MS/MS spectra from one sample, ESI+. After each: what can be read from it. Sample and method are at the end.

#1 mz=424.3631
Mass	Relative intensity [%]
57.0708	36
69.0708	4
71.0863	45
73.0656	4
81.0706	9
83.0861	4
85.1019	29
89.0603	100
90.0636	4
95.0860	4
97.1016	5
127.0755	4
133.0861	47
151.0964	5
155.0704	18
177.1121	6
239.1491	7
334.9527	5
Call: [M+NH4]+ of C22H46O6; a weak lead is Laureth-5, CCCCCCCCCCCCOCCOCCOCCOCCOCCO or something close to it. Likely class: Organooxygen compounds. Elutes at 0.7 min.
Chance of each structure for C22H46O6 [M+NH4]+: Laureth-5, CCCCCCCCCCCCOCCOCCOCCOCCOCCO, p=67% | CCCCCC(C)CCCCCOCCOCCOCCOCCOCCO, p=7% | CCCCCCCCC(C)CCOCCOCCOCCOCCOCCO, p=6% | CCCCCCC(C)CCCCOCCOCCOCCOCCOCCO, p=3% | none of these, p=17%
Annotated peaks: 57.0708 C4H9+ | 71.0863 C5H11+ | 73.0656 C4H9O+ | 81.0706 C6H9+ | 85.1019 C6H13+ | 97.1016 C7H13+ | 151.0964 C6H15O4+ | 155.0704 C8H11O3+ | 239.1491 C10H23O6+ (C12H27N lost)

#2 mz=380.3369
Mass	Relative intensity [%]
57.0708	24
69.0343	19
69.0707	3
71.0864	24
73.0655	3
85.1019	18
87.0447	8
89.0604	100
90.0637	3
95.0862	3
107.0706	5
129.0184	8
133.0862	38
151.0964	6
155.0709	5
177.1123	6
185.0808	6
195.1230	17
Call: Likely 3,6,9,12-Tetraoxatetracosan-1-ol, CCCCCCCCCCCCOCCOCCOCCOCCO or a close isomer (C20H42O5, [M+NH4]+). Likely class: Organooxygen compounds. Elutes at 0.7 min.
Chance of each structure for C20H42O5 [M+NH4]+: 3,6,9,12-Tetraoxatetracosan-1-ol, CCCCCCCCCCCCOCCOCCOCCOCCO, p=78% | 2-[2-[2-[2-(5-methylundecoxy)ethoxy]ethoxy]ethoxy]ethanol, CCCCCCC(C)CCCCOCCOCCOCCOCCO, p=5% | none of these, p=17%
Annotated peaks: 57.0708 C4H9+ | 69.0343 C4H5O+ | 71.0864 C5H11+ | 85.1019 C6H13+ | 87.0447 C4H7O2+ | 107.0706 C4H11O3+ | 151.0964 C6H15O4+ | 195.1230 C8H19O5+ (C12H27N lost)

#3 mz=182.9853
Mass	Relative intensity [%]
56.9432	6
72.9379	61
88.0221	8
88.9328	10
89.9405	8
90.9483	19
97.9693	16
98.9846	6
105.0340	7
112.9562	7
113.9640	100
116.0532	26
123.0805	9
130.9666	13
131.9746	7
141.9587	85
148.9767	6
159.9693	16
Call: Reads as inorganic or metal-containing ion. Elutes at 0.7 min.

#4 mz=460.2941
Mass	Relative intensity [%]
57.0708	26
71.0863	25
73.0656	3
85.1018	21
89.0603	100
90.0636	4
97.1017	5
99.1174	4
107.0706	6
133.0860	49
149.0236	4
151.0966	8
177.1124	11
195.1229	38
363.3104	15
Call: [M+NH4]+ of C20H42O8S; a weak lead is CCCCCCCCCCCCOCCOCCOCCOCCOS(=O)(=O)O or something close to it. Likely class: Organic sulfuric acids and derivatives. Elutes at 0.8 min.
Chance of each structure for C20H42O8S [M+NH4]+: CCCCCCCCCCCCOCCOCCOCCOCCOS(=O)(=O)O, p=55% | none of these, p=45%
Annotated peaks: 57.0708 C4H9+ | 71.0863 C5H11+ | 85.1018 C6H13+ | 89.0603 C4H9O2+ | 97.1017 C7H13+ | 107.0706 C4H11O3+ | 133.0860 C6H13O3+ | 151.0966 C6H15O4+ | 177.1124 C8H17O4+ | 195.1229 C8H19O5+ | 363.3104 C20H43O5+ (H3NO3S lost)

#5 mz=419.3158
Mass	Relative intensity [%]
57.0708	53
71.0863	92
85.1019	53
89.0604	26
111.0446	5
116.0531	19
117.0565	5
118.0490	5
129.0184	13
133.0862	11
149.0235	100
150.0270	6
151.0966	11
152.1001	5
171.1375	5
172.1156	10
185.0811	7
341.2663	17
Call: C26H43O4+; most likely C26H42O4 as [M+H]+. No structure assigned. Likely class: Benzene and substituted derivatives. Elutes at 0.8 min.
Chance of each structure for C26H42O4 [M+H]+: Diisononyl phthalate, CC(C)CCCCCCOC(=O)c1ccccc1C(=O)OCCCCCCC(C)C, p=30% | Bis(3,5,5-trimethylhexyl) phthalate, CC(CCOC(=O)c1ccccc1C(=O)OCCC(C)CC(C)(C)C)CC(C)(C)C, p=5% | bis(2,4-dimethylheptyl) benzene-1,2-dicarboxylate, CCCC(C)CC(C)COC(=O)c1ccccc1C(=O)OCC(C)CC(C)CCC, p=3% | none of these, p=62%
Annotated peaks: 57.0708 C4H9+ | 71.0863 C5H11+ | 85.1019 C6H13+ | 111.0446 C6H7O2+ | 129.0184 C5H5O4+ | 149.0235 C8H5O3+ | 151.0966 C6H15O4+ | 171.1375 C10H19O2+ | 185.0811 C9H13O4+

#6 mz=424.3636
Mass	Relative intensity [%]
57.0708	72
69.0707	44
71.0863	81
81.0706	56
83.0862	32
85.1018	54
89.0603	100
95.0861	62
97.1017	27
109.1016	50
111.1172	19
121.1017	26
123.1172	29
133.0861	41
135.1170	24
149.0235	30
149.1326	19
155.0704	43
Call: [M+NH4]+ of C22H46O6; a weak lead is Laureth-5, CCCCCCCCCCCCOCCOCCOCCOCCOCCO or something close to it. Likely class: Organooxygen compounds. This scan alone may not settle the call. Elutes at 0.9 min.
Chance of each structure for C22H46O6 [M+NH4]+: Laureth-5, CCCCCCCCCCCCOCCOCCOCCOCCOCCO, p=60% | CCCCCC(C)CCCCCOCCOCCOCCOCCOCCO, p=6% | CCCCCCCCC(C)CCOCCOCCOCCOCCOCCO, p=5% | CCCCCCC(C)CCCCOCCOCCOCCOCCOCCO, p=3% | none of these, p=26%
Annotated peaks: 57.0708 C4H9+ | 69.0707 C5H9+ | 71.0863 C5H11+ | 81.0706 C6H9+ | 83.0862 C6H11+ | 85.1018 C6H13+ | 95.0861 C7H11+ | 97.1017 C7H13+ | 109.1016 C8H13+ | 111.1172 C8H15+ | 121.1017 C9H13+ | 123.1172 C9H15+ | 135.1170 C10H15+ | 149.1326 C11H17+ | 155.0704 C8H11O3+

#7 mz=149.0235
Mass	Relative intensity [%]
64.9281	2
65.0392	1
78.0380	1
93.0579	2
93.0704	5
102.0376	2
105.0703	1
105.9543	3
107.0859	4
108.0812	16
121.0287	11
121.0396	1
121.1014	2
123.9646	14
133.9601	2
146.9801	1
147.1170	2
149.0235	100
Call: Ion formula probably C8H5O3+. Elutes at 0.9 min.

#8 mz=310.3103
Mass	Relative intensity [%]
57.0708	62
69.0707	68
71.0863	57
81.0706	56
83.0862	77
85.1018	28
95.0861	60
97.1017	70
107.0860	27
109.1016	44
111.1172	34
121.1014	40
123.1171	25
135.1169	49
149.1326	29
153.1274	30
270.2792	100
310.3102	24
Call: C20H40NO+; most likely C20H39NO as [M+H]+. No structure assigned. Elutes at 0.9 min.
Annotated peaks: 57.0708 C4H9+ | 69.0707 C5H9+ | 71.0863 C5H11+ | 81.0706 C6H9+ | 83.0862 C6H11+ | 85.1018 C6H13+ | 95.0861 C7H11+ | 97.1017 C7H13+ | 107.0860 C8H11+ | 109.1016 C8H13+ | 111.1172 C8H15+ (C12H25NO lost) | 121.1014 C9H13+ (C11H27NO lost) | 123.1171 C9H15+ (C11H25NO lost) | 135.1169 C10H15+ (C10H25NO lost) | 149.1326 C11H17+ (C9H23NO lost) | 153.1274 C10H17O+ (C10H23N lost) | 270.2792 C17H36NO+ (C3H4 lost) | 310.3102 C20H40NO+ (precursor)

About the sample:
Organism: Streptomyces nojiriensis
Acquired on: Q Exactive HF
This injection: genotype: wild type; material: culture extract; strain: JCM 3382; genome: CP071139
Project: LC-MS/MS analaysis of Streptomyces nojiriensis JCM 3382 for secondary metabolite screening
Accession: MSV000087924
